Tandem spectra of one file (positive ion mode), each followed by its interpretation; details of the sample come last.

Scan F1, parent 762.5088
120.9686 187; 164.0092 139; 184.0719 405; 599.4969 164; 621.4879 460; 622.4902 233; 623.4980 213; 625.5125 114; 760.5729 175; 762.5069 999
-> No formula scored well. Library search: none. Observed at 13.2 min.

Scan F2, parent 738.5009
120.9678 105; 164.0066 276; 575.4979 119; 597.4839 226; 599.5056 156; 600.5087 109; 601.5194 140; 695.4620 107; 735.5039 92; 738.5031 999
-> Ion formula C39H74NNaO8P+; adduct and structure open. Class: Glycerophospholipids. Another ion of the same compound would help confirm this. Estimated probability 0.93. Observed at 13.7 min.
Assigned peaks: 738.5031 precursor; 695.4620 C37H69NaO8P+ loss of C2H5N; 601.5194 C37H70NaO4+; 597.4839 C37H66NaO4+; 120.9678 C2H2O4P+

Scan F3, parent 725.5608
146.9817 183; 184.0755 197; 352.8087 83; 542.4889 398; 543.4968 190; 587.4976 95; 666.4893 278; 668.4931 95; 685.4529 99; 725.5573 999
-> Mass differences fit C3H9N to 666.4893. No formula scored well. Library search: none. Observed at 13.1 min.

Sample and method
Species: Mus musculus
Mass spectrometer: maXis
Study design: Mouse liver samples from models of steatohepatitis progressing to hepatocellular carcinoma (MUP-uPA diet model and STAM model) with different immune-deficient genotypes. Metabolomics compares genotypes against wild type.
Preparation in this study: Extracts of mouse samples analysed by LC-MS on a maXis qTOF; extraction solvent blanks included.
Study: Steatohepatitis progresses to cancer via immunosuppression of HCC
